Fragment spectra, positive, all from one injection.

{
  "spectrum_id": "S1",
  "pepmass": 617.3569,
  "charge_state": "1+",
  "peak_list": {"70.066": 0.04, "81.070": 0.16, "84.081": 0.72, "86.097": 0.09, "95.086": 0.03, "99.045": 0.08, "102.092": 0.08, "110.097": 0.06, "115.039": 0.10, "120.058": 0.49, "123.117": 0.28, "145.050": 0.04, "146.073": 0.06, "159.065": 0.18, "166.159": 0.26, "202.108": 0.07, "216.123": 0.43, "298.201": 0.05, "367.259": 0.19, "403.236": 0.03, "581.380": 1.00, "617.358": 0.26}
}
By mass alone: 166.159 C11H20N+, 123.117 C9H15+, 115.039 C5H7O3+, 110.097 C7H12N+, 102.092 C5H12NO+, 99.045 C5H7O2+, 86.097 C5H12N+, 84.081 C5H10N+, 81.070 C6H9+. Often a marker: 84.081 (lysine or pipecolate immonium); isomers are possible. No formula scored well. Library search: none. RT = 8.1 min

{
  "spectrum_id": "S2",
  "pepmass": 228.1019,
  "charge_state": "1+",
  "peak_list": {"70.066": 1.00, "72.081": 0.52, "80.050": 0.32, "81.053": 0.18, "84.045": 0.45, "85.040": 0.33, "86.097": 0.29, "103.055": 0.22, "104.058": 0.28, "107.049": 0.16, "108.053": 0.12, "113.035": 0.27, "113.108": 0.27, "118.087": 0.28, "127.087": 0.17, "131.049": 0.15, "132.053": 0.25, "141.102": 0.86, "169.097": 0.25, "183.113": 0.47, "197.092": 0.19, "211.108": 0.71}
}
Best ion formula, uncertain: C14H14NO2+. Much of the strong signal is not assigned to this ion. RT = 8.1 min

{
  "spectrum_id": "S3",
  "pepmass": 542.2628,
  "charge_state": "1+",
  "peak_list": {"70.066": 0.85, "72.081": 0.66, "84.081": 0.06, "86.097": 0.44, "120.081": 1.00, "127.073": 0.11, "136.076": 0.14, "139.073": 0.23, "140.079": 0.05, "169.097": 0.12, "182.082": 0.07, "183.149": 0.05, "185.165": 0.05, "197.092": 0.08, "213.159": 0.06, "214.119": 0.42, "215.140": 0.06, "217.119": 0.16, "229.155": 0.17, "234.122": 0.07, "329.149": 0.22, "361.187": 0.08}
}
By mass alone: 169.097 C8H13N2O2+, 136.076 C8H10NO+, 120.081 C8H10N+, 86.097 C5H12N+, 84.081 C5H10N+. Often a marker: 120.081 (phenylalanine immonium), 86.097 (leucine or isoleucine immonium); isomers are possible. No formula scored well. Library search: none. RT = 8.1 min

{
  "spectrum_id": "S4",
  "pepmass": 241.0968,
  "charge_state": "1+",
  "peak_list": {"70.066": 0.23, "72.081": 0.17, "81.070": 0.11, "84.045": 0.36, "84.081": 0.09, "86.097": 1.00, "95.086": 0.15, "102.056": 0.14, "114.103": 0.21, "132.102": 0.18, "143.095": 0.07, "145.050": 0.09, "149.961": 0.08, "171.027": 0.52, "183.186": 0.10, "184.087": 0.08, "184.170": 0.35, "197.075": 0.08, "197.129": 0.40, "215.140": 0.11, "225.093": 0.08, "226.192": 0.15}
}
By mass alone: 132.102 C6H14NO2+, 114.103 C5H12N3+, 95.086 C7H11+, 86.097 C5H12N+, 84.081 C5H10N+, 84.045 C4H6NO+, 81.070 C6H9+. Often a marker: 86.097 (leucine or isoleucine immonium), 84.045 (glutamate or glutamine fragment); isomers are possible. No formula scored well. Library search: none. RT = 8.1 min

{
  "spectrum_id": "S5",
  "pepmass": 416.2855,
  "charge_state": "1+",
  "peak_list": {"70.066": 0.17, "72.082": 0.05, "81.070": [0.08, "C6H9+"], "84.081": 0.07, "86.097": 0.19, "89.060": [1.00, "C4H9O2+"], "102.092": 0.06, "107.071": [0.05, "C4H11O3+"], "123.117": [0.10, "C9H15+"], "133.086": [0.93, "C6H13O3+"], "136.076": 0.07, "139.073": 0.15, "145.049": [0.07, "C6H9O4+"], "159.065": [0.06, "C7H11O4+"], "177.112": [0.36, "C8H17O4+"], "202.107": [0.15, "C9H16NO4+"], "216.123": [0.13, "C10H18NO4+"], "221.138": [0.06, "C10H21O5+ loss of C8H21NO4"], "283.175": [0.08, "C12H27O7+ loss of C6H15NO2"], "327.201": [0.06, "C14H31O8+ loss of C4H11NO"], "371.228": [0.70, "C16H35O9+ loss of C2H7N"], "416.285": [0.17, "C18H42NO9+ (precursor)"]}
}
Likely formula C18H38O9 ([M+NH4]+, ion C18H42NO9+). This scan alone may not settle the call. RT = 8.1 min.
Chance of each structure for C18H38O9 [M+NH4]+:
  30% 3,6,9,12,15,18,21,24-octaoxahexacosan-1-ol, CCOCCOCCOCCOCCOCCOCCOCCOCCO
  70% other

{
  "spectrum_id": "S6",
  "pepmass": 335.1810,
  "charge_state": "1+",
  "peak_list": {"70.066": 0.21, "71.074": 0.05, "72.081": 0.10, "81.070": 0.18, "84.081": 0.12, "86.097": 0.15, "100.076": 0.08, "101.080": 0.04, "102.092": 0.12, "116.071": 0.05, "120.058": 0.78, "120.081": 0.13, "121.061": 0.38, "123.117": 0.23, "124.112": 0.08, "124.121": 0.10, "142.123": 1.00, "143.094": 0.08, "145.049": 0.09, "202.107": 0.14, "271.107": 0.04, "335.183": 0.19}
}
By mass alone: 142.123 C8H16NO+, 124.112 C8H14N+, 123.117 C9H15+, 120.081 C8H10N+, 102.092 C5H12NO+, 100.076 C5H10NO+, 86.097 C5H12N+, 84.081 C5H10N+, 81.070 C6H9+. Often a marker: 86.097 (leucine or isoleucine immonium); isomers are possible. Candidate ion formulas, none certain: C14H27N2O7+ (81% of fragment height). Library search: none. RT = 8.1 min

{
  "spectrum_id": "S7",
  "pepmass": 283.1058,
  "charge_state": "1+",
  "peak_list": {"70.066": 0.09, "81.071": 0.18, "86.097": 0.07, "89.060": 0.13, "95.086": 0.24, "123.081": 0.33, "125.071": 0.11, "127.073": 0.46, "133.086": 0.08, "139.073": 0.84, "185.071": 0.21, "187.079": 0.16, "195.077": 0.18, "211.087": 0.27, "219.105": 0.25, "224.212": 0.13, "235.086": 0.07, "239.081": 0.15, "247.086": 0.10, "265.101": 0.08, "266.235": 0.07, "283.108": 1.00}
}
Precursor loses 2 H2O to 247.086. By mass alone: 133.086 C6H13O3+, 125.071 C6H9N2O+, 123.081 C8H11O+, 95.086 C7H11+, 89.060 C4H9O2+, 81.071 C6H9+. Often a marker: 89.060 (polyethylene glycol unit); isomers are possible. No formula scored well. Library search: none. RT = 8.1 min

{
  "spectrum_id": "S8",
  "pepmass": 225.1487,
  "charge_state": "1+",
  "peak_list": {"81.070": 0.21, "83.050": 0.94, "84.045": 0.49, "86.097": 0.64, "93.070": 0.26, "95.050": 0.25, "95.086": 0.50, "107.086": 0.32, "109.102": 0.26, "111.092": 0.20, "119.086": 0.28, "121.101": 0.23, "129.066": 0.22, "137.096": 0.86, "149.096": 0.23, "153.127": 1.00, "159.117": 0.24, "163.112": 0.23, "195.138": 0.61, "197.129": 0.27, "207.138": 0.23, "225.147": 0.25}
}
Precursor loses H2O to 207.138, CH2O to 195.138. By mass alone: 163.112 C11H15O+, 159.117 C12H15+, 153.127 C10H17O+, 149.096 C10H13O+, 137.096 C9H13O+, 121.101 C9H13+, 119.086 C9H11+, 109.102 C8H13+, 107.086 C8H11+, 95.086 C7H11+, 95.050 C6H7O+, 93.070 C7H9+, 86.097 C5H12N+, 83.050 C5H7O+, 81.070 C6H9+. Often a marker: 86.097 (leucine or isoleucine immonium); isomers are possible. No formula scored well. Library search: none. RT = 8.2 min

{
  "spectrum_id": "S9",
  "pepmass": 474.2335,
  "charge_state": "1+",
  "peak_list": {"70.066": [0.05, "C4H8N+"], "72.081": [0.07, "C4H10N+"], "81.070": [0.17, "C6H9+"], "84.081": [0.16, "C5H10N+"], "86.097": [0.18, "C5H12N+"], "87.100": 0.03, "95.086": 0.03, "99.045": [0.26, "C5H7O2+"], "101.024": 0.03, "102.092": [0.13, "C5H12NO+"], "115.039": [0.09, "C5H7O3+"], "123.117": [0.29, "C9H15+"], "159.029": 0.03, "159.065": [0.06, "C7H11O4+"], "201.123": 0.04, "202.108": 0.03, "203.055": [0.28, "C8H11O6+"], "216.123": [0.16, "C10H18NO4+"], "220.082": [0.04, "C8H14NO6+"], "260.113": [1.00, "C11H18NO6+"], "286.129": 0.04, "474.233": [0.57, "C22H36NO10+ (precursor)"]}
}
Best ion formula, uncertain: C22H36NO10+. RT = 8.2 min

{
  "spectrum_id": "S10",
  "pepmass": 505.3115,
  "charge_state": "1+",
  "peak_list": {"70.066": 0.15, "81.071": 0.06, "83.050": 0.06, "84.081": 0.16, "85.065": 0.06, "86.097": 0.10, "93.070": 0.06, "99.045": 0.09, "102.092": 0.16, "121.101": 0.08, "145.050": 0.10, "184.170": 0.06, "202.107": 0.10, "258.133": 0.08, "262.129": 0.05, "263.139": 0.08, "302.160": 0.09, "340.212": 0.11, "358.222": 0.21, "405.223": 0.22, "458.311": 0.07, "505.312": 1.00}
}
By mass alone: 145.050 C6H9O4+, 121.101 C9H13+, 102.092 C5H12NO+, 99.045 C5H7O2+, 93.070 C7H9+, 86.097 C5H12N+, 85.065 C5H9O+, 84.081 C5H10N+, 83.050 C5H7O+, 81.071 C6H9+. Often a marker: 86.097 (leucine or isoleucine immonium), 84.081 (lysine or pipecolate immonium); isomers are possible. Candidate ion formulas, none certain: C24H45N2O9+ (94% of fragment height). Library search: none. RT = 8.2 min

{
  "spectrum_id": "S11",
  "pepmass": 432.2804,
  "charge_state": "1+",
  "peak_list": {"86.097": 0.02, "87.045": [0.06, "C4H7O2+"], "89.060": [1.00, "C4H9O2+"], "133.086": [0.62, "C6H13O3+"], "177.112": [0.20, "C8H17O4+"], "221.138": 0.04, "283.174": 0.02, "327.201": 0.02, "371.227": 0.02, "415.254": [0.20, "C18H39O10+ loss of NH3"]}
}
[M+NH4]+ of C18H38O10, probably Nonaethylene glycol, OCCOCCOCCOCCOCCOCCOCCOCCOCCO. Likely class: Organooxygen compounds. RT = 8.2 min.
Chance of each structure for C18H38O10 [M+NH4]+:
  88% Nonaethylene glycol, OCCOCCOCCOCCOCCOCCOCCOCCOCCO
  12% other

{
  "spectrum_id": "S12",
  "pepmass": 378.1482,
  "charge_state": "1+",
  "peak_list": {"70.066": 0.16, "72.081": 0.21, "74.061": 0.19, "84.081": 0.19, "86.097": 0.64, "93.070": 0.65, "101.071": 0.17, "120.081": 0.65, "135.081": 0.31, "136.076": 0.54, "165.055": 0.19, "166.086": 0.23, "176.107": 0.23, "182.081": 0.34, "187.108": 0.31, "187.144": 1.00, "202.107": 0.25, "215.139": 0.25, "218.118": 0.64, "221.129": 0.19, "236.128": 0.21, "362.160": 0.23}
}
Candidate ion formulas, none certain: C18H24N3O4S+ (88% of fragment height). The first would be C18H23N3O4S as [M+H]+. Under C18H24N3O4S+: peaks explained: 236.128 C13H18NO3+, 221.129 C12H17N2O2+, 218.118 C13H16NO2+, 215.139 C10H19N2O3+, 202.107 C9H16NO4+, 187.144 C9H19N2O2+, 187.108 C8H15N2O3+, 182.081 C9H12NO3+, 176.107 C11H14NO+, 166.086 C9H12NO2+, 165.055 C9H9O3+, 136.076 C8H10NO+, 135.081 C9H11O+, 120.081 C8H10N+, 101.071 C4H9N2O+, 93.070 C7H9+, 86.097 C5H12N+, 84.081 C5H10N+, 74.061 C3H8NO+, 72.081 C4H10N+, 70.066 C4H8N+. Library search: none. RT = 8.2 min

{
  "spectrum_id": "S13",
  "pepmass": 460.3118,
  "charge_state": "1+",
  "peak_list": {"70.066": 0.30, "72.082": 0.71, "81.071": [0.11, "C6H9+"], "84.081": 0.16, "86.097": 0.77, "87.045": [0.09, "C4H7O2+"], "87.100": 0.17, "89.060": [1.00, "C4H9O2+"], "102.092": 0.94, "107.071": [0.06, "C4H11O3+"], "120.081": 0.13, "123.117": [0.19, "C9H15+"], "129.102": 0.10, "133.086": [0.93, "C6H13O3+"], "159.065": [0.07, "C7H11O4+"], "159.092": 0.32, "177.112": [0.39, "C8H17O4+"], "188.070": [0.11, "C11H10NO2+"], "205.097": 0.08, "287.137": 0.08, "415.254": [0.45, "C18H39O10+ loss of C2H7N"], "460.311": [0.14, "C20H46NO10+ (precursor)"]}
}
Best ion formula, uncertain: C20H46NO10+. This scan alone may not settle the call. RT = 8.2 min

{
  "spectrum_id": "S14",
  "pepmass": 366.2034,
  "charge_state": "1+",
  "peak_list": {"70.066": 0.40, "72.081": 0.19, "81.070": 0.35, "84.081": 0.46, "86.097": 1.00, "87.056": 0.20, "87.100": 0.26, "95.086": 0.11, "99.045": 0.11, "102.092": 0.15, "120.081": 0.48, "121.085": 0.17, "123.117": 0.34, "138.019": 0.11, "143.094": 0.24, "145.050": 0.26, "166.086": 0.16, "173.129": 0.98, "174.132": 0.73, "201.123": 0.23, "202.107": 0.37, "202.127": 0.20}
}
By mass alone: 173.129 C8H17N2O2+, 123.117 C9H15+, 120.081 C8H10N+, 102.092 C5H12NO+, 99.045 C5H7O2+, 95.086 C7H11+, 86.097 C5H12N+, 84.081 C5H10N+, 81.070 C6H9+, 72.081 C4H10N+. Often a marker: 120.081 (phenylalanine immonium), 86.097 (leucine or isoleucine immonium), 84.081 (lysine or pipecolate immonium); isomers are possible. No formula scored well. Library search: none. RT = 8.2 min

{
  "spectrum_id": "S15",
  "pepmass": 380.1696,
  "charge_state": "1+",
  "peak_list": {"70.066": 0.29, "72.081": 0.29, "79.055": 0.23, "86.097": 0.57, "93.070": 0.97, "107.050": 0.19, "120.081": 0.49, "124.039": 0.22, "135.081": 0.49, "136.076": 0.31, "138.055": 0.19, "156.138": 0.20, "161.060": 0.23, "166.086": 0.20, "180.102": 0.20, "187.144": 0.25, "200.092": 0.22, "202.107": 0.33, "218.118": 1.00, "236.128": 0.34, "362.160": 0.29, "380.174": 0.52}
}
Precursor loses H2O to 362.160, C6H10O5 to 218.118. Candidate ion formulas, none certain: C19H26NO7+ (86% of fragment height). The first would be C19H25NO7 as [M+H]+. Under C19H26NO7+: fragments: 362.160 C19H24NO6+, 236.128 C13H18NO3+, 218.118 C13H16NO2+, 202.107 C9H16NO4+, 200.092 C9H14NO4+, 180.102 C10H14NO2+, 166.086 C9H12NO2+, 161.060 C10H9O2+, 156.138 C9H18NO+, 138.055 C7H8NO2+, 136.076 C8H10NO+, 135.081 C9H11O+, 124.039 C6H6NO2+, 120.081 C8H10N+, 107.050 C7H7O+, 93.070 C7H9+, 86.097 C5H12N+, 79.055 C6H7+, 72.081 C4H10N+, 70.066 C4H8N+. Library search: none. RT = 8.2 min

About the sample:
Listed for the study as a whole: Fungi, Bacteria, Eukaryota
Preparation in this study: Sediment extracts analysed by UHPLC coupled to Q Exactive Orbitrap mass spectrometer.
Method: UHPLC Q Exactive Orbitrap
Material: ocean sediment
Study: Ocean Sediments
